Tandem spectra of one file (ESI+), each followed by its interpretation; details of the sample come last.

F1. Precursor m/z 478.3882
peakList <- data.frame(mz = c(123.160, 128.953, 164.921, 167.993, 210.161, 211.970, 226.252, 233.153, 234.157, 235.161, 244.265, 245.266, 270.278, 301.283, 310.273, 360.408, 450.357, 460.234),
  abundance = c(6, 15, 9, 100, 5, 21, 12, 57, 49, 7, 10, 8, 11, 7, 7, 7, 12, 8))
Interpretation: Best ion formula, uncertain: C29H52NO4+. A better scan would help confirm this. RT 11.4 min.

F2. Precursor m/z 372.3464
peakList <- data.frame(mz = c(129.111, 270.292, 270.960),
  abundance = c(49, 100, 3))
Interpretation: Best ion formula, uncertain: C22H46NO3+. A better scan would help confirm this. (p = 0.82). RT 11.3 min.

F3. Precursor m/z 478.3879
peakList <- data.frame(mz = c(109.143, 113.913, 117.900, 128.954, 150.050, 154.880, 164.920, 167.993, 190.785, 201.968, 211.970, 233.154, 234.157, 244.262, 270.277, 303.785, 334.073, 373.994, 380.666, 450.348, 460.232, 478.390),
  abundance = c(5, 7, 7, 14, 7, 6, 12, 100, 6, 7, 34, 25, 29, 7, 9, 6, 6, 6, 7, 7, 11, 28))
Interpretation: Best ion formula, uncertain: C29H52NO4+. A better scan would help confirm this. Some main peaks are unassigned, so the spectrum may be mixed. RT 11.6 min.

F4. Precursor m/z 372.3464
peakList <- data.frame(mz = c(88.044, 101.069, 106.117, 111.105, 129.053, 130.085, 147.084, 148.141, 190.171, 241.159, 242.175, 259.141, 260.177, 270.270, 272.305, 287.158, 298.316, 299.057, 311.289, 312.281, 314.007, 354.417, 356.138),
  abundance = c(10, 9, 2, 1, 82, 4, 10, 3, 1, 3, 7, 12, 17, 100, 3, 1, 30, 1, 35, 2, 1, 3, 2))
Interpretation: Best ion formula, uncertain: C22H46NO3+. A better scan would help confirm this. Some main peaks are unassigned, so the spectrum may be mixed. RT 11.6 min.

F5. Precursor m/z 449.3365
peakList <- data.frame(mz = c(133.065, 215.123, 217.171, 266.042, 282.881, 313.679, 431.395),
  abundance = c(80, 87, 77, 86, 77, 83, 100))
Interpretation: Best ion formula, uncertain: C26H45N2O4+. A better scan would help confirm this. RT 11.0 min.

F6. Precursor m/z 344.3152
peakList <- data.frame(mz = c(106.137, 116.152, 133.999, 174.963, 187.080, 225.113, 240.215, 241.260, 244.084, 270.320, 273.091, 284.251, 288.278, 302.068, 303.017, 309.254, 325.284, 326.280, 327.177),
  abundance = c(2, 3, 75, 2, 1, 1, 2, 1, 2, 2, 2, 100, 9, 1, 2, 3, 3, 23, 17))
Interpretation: Ion formula C20H42NO3+; adduct and structure open. RT 10.9 min.

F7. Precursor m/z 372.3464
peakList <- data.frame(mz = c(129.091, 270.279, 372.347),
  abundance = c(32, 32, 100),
  assignment = c("C7H13O2+", "C17H36NO+", "C22H46NO3+ (precursor)"))
Interpretation: Ion formula C22H46NO3+; adduct and structure open. A better scan would help confirm this. (p = 0.91). RT 11.3 min.

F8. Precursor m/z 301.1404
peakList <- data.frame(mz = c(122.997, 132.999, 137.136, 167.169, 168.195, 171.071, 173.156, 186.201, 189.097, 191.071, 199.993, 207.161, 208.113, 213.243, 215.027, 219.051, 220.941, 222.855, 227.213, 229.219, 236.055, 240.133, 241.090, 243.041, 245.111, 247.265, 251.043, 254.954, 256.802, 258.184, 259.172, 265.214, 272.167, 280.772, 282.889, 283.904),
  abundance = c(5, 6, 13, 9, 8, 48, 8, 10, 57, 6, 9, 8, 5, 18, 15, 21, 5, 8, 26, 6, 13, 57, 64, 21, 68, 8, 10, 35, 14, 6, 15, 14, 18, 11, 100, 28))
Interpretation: Best ion formula, uncertain: C16H22NaO4+. RT 11.6 min.

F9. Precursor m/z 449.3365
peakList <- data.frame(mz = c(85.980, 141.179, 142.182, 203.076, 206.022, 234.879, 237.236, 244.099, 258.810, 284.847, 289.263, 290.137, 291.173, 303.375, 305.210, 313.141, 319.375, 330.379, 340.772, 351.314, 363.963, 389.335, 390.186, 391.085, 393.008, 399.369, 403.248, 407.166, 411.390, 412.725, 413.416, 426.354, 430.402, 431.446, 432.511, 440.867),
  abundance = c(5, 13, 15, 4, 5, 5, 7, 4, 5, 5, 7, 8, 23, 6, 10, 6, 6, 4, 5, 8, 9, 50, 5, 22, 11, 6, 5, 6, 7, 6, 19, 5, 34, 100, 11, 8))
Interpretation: Best ion formula, uncertain: C26H45N2O4+. A better scan would help confirm this. Some main peaks are unassigned, so the spectrum may be mixed. RT 11.1 min.

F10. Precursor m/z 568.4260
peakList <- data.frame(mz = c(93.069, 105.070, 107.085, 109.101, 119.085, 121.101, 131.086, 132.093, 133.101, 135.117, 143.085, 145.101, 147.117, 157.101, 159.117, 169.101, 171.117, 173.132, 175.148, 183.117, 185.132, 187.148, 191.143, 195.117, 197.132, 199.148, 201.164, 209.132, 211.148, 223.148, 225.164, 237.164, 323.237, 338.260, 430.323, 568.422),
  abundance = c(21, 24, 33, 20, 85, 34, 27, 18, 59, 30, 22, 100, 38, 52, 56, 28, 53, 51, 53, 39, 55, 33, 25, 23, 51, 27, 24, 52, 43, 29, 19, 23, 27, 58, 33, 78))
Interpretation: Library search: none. Candidate ion formulas, none certain: C36H59NO2P+, score 0.17. By mass alone: 173.132 C13H17+, 171.117 C13H15+, 169.101 C13H13+, 159.117 C12H15+, 157.101 C12H13+, 147.117 C11H15+, 145.101 C11H13+, 143.085 C11H11+, 135.117 C10H15+, 133.101 C10H13+, 131.086 C10H11+, 121.101 C9H13+, 119.085 C9H11+, 109.101 C8H13+, 107.085 C8H11+, 105.070 C8H9+, 93.069 C7H9+. RT 11.3 min.

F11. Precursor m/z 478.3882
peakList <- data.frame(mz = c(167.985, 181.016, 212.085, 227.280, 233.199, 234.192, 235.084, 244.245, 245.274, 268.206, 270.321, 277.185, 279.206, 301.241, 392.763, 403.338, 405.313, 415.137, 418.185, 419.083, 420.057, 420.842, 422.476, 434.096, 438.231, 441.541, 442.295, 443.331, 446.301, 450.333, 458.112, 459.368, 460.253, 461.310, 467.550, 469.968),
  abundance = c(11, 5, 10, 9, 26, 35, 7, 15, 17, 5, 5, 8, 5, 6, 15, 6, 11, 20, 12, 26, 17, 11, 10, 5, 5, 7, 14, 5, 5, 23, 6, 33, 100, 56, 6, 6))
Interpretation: Best ion formula, uncertain: C29H52NO4+. A better scan would help confirm this. Some main peaks are unassigned, so the spectrum may be mixed. RT 11.4 min.

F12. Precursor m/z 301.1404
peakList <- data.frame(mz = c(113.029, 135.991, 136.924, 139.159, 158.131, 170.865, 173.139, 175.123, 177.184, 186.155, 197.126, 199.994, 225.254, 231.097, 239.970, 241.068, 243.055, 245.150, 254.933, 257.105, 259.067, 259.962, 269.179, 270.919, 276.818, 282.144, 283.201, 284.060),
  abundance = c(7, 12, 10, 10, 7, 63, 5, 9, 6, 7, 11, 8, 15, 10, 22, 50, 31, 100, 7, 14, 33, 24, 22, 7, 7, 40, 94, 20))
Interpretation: Best ion formula, uncertain: C16H22NaO4+. RT 11.1 min.

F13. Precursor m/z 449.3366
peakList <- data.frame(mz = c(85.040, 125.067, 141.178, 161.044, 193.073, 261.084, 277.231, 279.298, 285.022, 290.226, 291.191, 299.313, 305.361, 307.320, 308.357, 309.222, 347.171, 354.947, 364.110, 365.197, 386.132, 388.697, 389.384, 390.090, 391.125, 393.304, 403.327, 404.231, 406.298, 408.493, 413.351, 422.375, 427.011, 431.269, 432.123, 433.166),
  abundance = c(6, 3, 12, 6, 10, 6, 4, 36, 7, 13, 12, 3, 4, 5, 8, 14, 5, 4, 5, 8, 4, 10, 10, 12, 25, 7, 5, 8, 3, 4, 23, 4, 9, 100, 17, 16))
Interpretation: Best ion formula, uncertain: C26H45N2O4+. A better scan would help confirm this. Some main peaks are unassigned, so the spectrum may be mixed. RT 10.8 min.

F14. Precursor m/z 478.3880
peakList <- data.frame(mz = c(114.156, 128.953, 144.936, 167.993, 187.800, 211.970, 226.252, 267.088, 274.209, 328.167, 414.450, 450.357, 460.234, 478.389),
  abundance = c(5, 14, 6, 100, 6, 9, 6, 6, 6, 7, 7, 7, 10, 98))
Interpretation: Best ion formula, uncertain: C29H52NO4+. A better scan would help confirm this. RT 11.2 min.

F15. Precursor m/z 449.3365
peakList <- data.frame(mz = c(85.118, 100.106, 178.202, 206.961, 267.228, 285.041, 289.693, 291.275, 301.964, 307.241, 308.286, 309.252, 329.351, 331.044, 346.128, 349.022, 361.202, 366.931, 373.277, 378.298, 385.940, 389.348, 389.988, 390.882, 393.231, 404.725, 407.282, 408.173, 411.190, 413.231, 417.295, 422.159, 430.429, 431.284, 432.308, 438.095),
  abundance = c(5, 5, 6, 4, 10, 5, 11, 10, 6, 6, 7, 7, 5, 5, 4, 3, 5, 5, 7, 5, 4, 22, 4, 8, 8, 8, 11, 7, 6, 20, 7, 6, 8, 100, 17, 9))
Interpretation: Best ion formula, uncertain: C26H45N2O4+. A better scan would help confirm this. Some main peaks are unassigned, so the spectrum may be mixed. RT 11.5 min.

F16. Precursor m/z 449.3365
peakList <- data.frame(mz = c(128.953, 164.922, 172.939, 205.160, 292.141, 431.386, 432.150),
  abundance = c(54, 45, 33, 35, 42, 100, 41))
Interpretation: Best ion formula, uncertain: C26H45N2O4+. A better scan would help confirm this. RT 10.9 min.

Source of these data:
Organism: Homo sapiens
Study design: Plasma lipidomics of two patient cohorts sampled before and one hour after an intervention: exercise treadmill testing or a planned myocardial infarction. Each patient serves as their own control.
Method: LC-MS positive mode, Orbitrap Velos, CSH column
Extract: modified Folch chloroform/methanol
Material: plasma
Project: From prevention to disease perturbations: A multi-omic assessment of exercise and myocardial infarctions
